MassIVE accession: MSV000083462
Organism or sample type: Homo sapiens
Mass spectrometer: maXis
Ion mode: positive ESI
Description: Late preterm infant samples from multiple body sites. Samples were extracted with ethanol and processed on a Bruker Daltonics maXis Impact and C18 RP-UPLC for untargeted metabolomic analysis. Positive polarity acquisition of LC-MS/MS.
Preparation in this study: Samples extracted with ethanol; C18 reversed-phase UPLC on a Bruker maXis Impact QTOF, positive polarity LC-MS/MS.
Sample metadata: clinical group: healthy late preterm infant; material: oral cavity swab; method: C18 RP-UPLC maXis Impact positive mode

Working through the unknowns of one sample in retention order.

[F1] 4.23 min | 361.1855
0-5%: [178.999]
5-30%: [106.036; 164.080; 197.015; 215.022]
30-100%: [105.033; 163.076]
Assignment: Tentative composition C20H26NO5+. The selected precursor is its M+1 isotope peak.

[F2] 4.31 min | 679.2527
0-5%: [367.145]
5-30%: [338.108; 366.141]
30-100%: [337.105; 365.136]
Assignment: Candidate ion formulas, none certain: C40H39O10+ (96% of fragment height).

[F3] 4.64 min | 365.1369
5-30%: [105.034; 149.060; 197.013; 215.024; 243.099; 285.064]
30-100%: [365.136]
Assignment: Tentative composition C20H22NaO5+. This scan alone may not settle the call.

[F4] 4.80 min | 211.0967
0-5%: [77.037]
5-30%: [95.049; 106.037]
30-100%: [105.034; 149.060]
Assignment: Tentatively 2-(2-Hydroxyethoxy)ethyl benzoate, O=C(OCCOCCO)c1ccccc1 or a related isomer (C11H14O4, [M+H]+).
Fragment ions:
m/z 95.049 C6H7O+ (C5H8O3 lost)
m/z 105.034 C7H5O+ (C4H10O3 lost)
m/z 149.060 C9H9O2+ (C2H6O2 lost)
Chance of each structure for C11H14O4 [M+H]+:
2-(2-Hydroxyethoxy)ethyl benzoate, O=C(OCCOCCO)c1ccccc1: 44%
none of these: 56%

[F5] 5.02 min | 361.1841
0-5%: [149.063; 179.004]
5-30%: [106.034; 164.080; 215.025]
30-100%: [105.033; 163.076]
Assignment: Tentatively Di(propylene glycol) dibenzoate, CC(COCC(C)OC(=O)c1ccccc1)OC(=O)c1ccccc1 or a related isomer (C20H22O5, [M+NH4]+). Class: Benzene and substituted derivatives. The selected precursor is its M+1 isotope peak.

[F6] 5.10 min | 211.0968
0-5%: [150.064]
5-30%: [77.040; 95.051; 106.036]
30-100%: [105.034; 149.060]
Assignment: Likely 2-(2-Hydroxyethoxy)ethyl benzoate, O=C(OCCOCCO)c1ccccc1 (C11H14O4, [M+H]+).
Fragment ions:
m/z 77.040 C6H5+ phenyl
m/z 105.034 C7H5O+ benzoyl
m/z 149.060 C9H9O2+ (piece *CCOC(=O)c1ccccc1)
Chance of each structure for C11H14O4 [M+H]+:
2-(2-Hydroxyethoxy)ethyl benzoate, O=C(OCCOCCO)c1ccccc1: 75%
none of these: 25%

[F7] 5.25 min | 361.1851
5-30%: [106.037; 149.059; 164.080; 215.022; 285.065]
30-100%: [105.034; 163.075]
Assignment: Tentatively Di(propylene glycol) dibenzoate, CC(COCC(C)OC(=O)c1ccccc1)OC(=O)c1ccccc1 or a related isomer (C20H22O5, [M+NH4]+). The selected precursor is its M+1 isotope peak.

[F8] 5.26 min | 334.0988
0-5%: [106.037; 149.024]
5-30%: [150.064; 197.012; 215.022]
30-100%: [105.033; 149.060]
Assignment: No annotation.

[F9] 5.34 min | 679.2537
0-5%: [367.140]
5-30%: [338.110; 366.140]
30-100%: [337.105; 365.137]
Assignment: Candidate ion formulas, none certain: C40H39O10+ (96% of fragment height).

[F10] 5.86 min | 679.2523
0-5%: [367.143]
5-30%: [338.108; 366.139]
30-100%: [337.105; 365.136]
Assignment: Candidate ion formulas, none certain: C40H39O10+ (100% of fragment height).

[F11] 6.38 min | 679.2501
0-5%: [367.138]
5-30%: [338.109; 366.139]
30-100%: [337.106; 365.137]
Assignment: Likely formula C19H20O5 ([2M+Na]+, ion C38H40NaO10+). Class: Benzene and substituted derivatives. Another ion of the same compound would help confirm this.

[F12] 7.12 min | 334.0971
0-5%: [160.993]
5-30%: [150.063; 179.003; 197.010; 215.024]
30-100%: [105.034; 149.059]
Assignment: Unknown.

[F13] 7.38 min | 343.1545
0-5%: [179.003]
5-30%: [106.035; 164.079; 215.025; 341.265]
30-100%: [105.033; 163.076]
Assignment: Tentatively Di(propylene glycol) dibenzoate, CC(COCC(C)OC(=O)c1ccccc1)OC(=O)c1ccccc1 (C20H22O5, [M+H]+).
Fragment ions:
m/z 105.033 C7H5O+
m/z 163.076 C10H11O2+ (C10H12O3 lost)
Chance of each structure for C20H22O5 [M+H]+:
Di(propylene glycol) dibenzoate, CC(COCC(C)OC(=O)c1ccccc1)OC(=O)c1ccccc1: 61%
2-(2-benzoyloxypropoxy)propyl benzoate, CC(COC(=O)c1ccccc1)OCC(C)OC(=O)c1ccccc1: 11%
3-(3-benzoyloxypropoxy)propyl benzoate, O=C(OCCCOCCCOC(=O)c1ccccc1)c1ccccc1: 10%
2-(1-benzoyloxypropan-2-yloxy)propyl benzoate, CC(COC(=O)c1ccccc1)OC(C)COC(=O)c1ccccc1: 9%
none of these: 9%

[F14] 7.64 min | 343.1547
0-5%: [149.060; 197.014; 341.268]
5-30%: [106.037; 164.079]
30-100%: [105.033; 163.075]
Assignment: Tentatively Di(propylene glycol) dibenzoate, CC(COCC(C)OC(=O)c1ccccc1)OC(=O)c1ccccc1 (C20H22O5, [M+H]+).
Fragment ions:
m/z 105.033 C7H5O+
m/z 163.075 C10H11O2+ (C10H12O3 lost)
Chance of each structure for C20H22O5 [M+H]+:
Di(propylene glycol) dibenzoate, CC(COCC(C)OC(=O)c1ccccc1)OC(=O)c1ccccc1: 61%
2-(2-benzoyloxypropoxy)propyl benzoate, CC(COC(=O)c1ccccc1)OCC(C)OC(=O)c1ccccc1: 11%
3-(3-benzoyloxypropoxy)propyl benzoate, O=C(OCCCOCCCOC(=O)c1ccccc1)c1ccccc1: 10%
2-(1-benzoyloxypropan-2-yloxy)propyl benzoate, CC(COC(=O)c1ccccc1)OC(C)COC(=O)c1ccccc1: 9%
none of these: 9%

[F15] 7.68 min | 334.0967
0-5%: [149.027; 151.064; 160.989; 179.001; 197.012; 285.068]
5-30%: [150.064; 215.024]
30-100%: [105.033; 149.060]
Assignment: No confident match or formula.

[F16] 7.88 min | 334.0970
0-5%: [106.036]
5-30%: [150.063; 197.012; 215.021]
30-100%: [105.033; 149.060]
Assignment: Not annotated.

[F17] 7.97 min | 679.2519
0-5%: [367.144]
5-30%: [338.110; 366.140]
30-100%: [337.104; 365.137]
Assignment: Candidate ion formulas, none certain: C40H39O10+ (96% of fragment height).

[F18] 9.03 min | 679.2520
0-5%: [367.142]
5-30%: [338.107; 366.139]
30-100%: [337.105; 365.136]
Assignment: Candidate ion formulas, none certain: C40H39O10+ (100% of fragment height).

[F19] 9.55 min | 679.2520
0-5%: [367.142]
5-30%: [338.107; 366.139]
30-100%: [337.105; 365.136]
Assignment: Candidate ion formulas, none certain: C40H39O10+ (100% of fragment height).

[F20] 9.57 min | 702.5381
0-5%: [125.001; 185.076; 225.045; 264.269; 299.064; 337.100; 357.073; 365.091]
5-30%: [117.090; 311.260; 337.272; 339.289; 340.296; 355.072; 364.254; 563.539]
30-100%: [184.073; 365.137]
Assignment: Tentative composition C39H77NO7P+. Class: Glycerophospholipids.
Fragment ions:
m/z 117.090 C6H13O2+
m/z 184.073 C5H15NO4P+
m/z 311.260 C19H35O3+
m/z 337.272 C21H37O3+
m/z 339.289 C21H39O3+

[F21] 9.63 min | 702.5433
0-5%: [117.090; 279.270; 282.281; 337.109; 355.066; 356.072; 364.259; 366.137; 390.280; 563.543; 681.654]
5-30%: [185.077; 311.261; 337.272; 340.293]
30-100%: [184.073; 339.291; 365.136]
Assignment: Tentative composition C39H77NO7P+.
Fragment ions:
m/z 184.073 C5H15NO4P+
m/z 279.270 C19H35O+
m/z 311.261 C19H35O3+
m/z 337.272 C21H37O3+
m/z 339.291 C21H39O3+

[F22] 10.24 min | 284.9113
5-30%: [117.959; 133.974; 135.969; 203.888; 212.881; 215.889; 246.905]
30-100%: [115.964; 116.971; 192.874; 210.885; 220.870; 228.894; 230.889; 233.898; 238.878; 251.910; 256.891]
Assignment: Reads as inorganic or metal-containing ion.

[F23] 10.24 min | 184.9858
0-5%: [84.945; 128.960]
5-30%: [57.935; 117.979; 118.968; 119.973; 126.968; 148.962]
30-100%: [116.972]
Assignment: Reads as inorganic or metal-containing ion.

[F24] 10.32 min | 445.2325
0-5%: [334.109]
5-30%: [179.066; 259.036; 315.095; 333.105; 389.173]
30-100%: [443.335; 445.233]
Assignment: Tentative composition C20H39NaO7P+.

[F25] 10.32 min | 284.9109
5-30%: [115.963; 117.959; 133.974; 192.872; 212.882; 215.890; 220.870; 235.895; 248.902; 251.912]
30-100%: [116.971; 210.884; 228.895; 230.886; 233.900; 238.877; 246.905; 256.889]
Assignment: Reads as inorganic or metal-containing ion.
